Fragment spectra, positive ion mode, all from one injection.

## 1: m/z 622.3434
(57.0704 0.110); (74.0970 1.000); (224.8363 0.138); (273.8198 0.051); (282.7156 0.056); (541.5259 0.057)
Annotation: Small ions: 74.0970 C4H12N+. Ranked ion formulas (unconfirmed): C29H52NO13+ (42% of fragment height). Eluted at 5.0 min.

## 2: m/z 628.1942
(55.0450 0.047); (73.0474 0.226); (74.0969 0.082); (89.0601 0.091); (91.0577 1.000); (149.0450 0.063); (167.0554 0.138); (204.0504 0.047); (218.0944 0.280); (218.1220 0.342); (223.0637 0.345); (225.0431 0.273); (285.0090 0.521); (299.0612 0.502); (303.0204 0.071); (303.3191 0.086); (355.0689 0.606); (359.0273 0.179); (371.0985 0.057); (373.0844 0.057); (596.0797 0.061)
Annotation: Likely siloxane background ion. (p = 0.95). Eluted at 6.5 min.

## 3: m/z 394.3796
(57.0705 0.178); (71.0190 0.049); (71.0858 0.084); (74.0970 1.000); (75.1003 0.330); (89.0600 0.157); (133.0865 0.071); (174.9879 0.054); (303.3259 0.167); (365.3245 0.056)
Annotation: Small ions: 133.0865 C6H13O3+, 89.0600 C4H9O2+, 74.0970 C4H12N+, 71.0858 C5H11+. Commonly read as 89.0600 (polyethylene glycol unit), though other structures fit. Eluted at 6.0 min.

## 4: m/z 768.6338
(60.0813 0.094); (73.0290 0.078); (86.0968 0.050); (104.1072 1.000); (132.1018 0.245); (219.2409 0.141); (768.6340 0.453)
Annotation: Best ion formula, uncertain: C45H86NO8+. Eluted at 5.9 min.
Fragment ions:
- 60.0813 C3H10N+
- 73.0290 C3H5O2+
- 86.0968 C5H12N+
- 104.1072 C5H14NO+
- 132.1018 C6H14NO2+
- 768.6340 precursor

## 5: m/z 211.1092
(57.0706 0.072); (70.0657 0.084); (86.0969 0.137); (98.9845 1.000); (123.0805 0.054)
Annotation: Small ions: 123.0805 C8H11O+, 86.0969 C5H12N+, 70.0657 C4H8N+. Eluted at 5.6 min.

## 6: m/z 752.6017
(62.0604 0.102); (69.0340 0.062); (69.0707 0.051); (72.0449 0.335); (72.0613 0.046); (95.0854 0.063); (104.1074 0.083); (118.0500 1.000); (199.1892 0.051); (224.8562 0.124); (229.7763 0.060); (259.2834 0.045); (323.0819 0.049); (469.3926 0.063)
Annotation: Ranked ion formulas (unconfirmed): C44H82NO8+ (58% of fragment height). Top candidate: [M+H]+ of C44H81NO8. If C44H82NO8+: assigned ions: 118.0500 C4H8NO3+, 104.1074 C5H14NO+, 95.0854 C7H11+, 72.0449 C3H6NO+, 69.0707 C5H9+, 69.0340 C4H5O+, 62.0604 C2H8NO+. Eluted at 5.8 min.

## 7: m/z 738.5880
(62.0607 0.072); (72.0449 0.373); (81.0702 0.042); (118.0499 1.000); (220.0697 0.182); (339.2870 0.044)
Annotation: Small ions: 118.0499 C4H8NO3+, 72.0449 C3H6NO+. Eluted at 5.7 min.

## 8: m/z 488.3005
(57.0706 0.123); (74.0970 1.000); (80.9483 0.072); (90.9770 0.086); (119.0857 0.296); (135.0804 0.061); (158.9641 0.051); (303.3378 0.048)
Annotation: Ranked ion formulas (unconfirmed): C28H42NO6+ (47% of fragment height). If C28H42NO6+: assigned ions: 135.0804 C9H11O+, 119.0857 C9H11+, 74.0970 C4H12N+, 57.0706 C4H9+. Eluted at 6.1 min.

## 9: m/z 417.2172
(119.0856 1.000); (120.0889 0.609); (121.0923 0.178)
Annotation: Small ions: 119.0856 C9H11+. Ranked ion formulas (unconfirmed): C26H29N2O3+ (68% of fragment height). Top candidate: [M+H]+ of C26H28N2O3. Eluted at 5.3 min.

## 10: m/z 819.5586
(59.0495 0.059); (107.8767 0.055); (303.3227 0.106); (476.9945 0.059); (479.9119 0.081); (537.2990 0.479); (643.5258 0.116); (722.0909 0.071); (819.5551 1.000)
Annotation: Mass differences fit C6H8O6 to 643.5258. Small ions: 59.0495 C3H7O+. Eluted at 7.0 min.

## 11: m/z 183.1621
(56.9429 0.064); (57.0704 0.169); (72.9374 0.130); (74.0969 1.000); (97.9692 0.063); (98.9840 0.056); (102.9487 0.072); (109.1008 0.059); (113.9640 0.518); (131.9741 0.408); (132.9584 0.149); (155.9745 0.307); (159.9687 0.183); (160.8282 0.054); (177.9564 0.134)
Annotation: Small ions: 109.1008 C8H13+, 74.0969 C4H12N+. Eluted at 4.7 min.

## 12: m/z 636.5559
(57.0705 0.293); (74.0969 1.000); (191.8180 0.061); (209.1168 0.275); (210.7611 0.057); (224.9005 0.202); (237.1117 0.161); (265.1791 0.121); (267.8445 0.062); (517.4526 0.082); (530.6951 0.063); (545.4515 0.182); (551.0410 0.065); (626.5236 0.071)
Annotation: Ranked ion formulas (unconfirmed): C39H74NO5+ (41% of fragment height). If C39H74NO5+: fragments: 265.1791 C16H25O3+, 237.1117 C13H17O4+, 209.1168 C12H17O3+, 57.0705 C4H9+. Eluted at 6.8 min.

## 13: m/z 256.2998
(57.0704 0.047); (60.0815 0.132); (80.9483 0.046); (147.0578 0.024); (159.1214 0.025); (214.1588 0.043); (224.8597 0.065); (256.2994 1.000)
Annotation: Ion formula C17H38N+; adduct and structure open. Eluted at 5.8 min.

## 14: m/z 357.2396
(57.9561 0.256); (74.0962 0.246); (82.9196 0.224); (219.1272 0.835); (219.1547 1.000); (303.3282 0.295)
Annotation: Ion formula C18H38KO4+; adduct and structure open. Another ion of the same compound would help confirm this. Eluted at 6.0 min.

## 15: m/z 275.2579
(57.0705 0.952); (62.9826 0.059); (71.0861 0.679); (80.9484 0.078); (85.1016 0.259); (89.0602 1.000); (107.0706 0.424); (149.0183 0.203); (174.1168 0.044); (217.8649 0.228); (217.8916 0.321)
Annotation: Likely 2-(2-dodecoxyethoxy)ethanol, CCCCCCCCCCCCOCCOCCO or a close isomer (C16H34O3, [M+H]+). Class: Organooxygen compounds. (p = 0.75). Eluted at 6.0 min.
Fragment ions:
- 57.0705 C4H9+
- 71.0861 C5H11+
- 85.1016 C6H13+
- 107.0706 C4H11O3+
Possible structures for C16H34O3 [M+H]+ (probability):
- 75% 2-(2-dodecoxyethoxy)ethanol, CCCCCCCCCCCCOCCOCCO
- 25% not listed

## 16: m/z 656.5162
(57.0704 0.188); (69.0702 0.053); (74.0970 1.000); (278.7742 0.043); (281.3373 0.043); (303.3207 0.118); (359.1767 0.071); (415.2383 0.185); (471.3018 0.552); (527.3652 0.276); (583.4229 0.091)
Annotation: Small ions: 74.0970 C4H12N+, 69.0702 C5H9+. Eluted at 6.4 min.

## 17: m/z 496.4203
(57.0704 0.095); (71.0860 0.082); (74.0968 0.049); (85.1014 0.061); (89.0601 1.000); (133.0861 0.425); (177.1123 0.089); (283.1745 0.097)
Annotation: [M+NH4]+ of C26H54O7; a weak lead is 3,6,9,12,15,18-Hexaoxadotriacontan-1-ol, CCCCCCCCCCCCCCOCCOCCOCCOCCOCCOCCO or something close to it. Class: Organooxygen compounds. (p = 0.58). Eluted at 6.2 min.
Fragment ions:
- 57.0704 C4H9+
- 71.0860 C5H11+
- 85.1014 C6H13+
- 283.1745 C12H27O7+
Possible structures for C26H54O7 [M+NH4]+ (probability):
- 58% 3,6,9,12,15,18-Hexaoxadotriacontan-1-ol, CCCCCCCCCCCCCCOCCOCCOCCOCCOCCOCCO
- 42% not listed

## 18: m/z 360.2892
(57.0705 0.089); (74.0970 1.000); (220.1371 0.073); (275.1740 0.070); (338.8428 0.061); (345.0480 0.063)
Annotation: Best ion formula, uncertain: C23H38NO2+. (p = 0.65). Eluted at 5.7 min.
Fragment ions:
- 57.0705 C4H9+
- 74.0970 C4H12N+

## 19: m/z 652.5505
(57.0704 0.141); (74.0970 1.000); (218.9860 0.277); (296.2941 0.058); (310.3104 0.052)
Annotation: Best ion formula, uncertain: C39H74NO6+. (p = 0.70). Eluted at 6.8 min.
Fragment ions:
- 57.0704 C4H9+
- 296.2941 C19H38NO+
- 310.3104 C20H40NO+

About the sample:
Organism: Bacillus subtilis
Instrument: Q Exactive HF
Preparation in this study: Bacterial cultures with pooled xenobiotics sampled at several time points; LC-MS/MS on a Q Exactive HF.
Time: time point 0
Method: Q Exactive HF
Treatment: control (no xenobiotics)
Data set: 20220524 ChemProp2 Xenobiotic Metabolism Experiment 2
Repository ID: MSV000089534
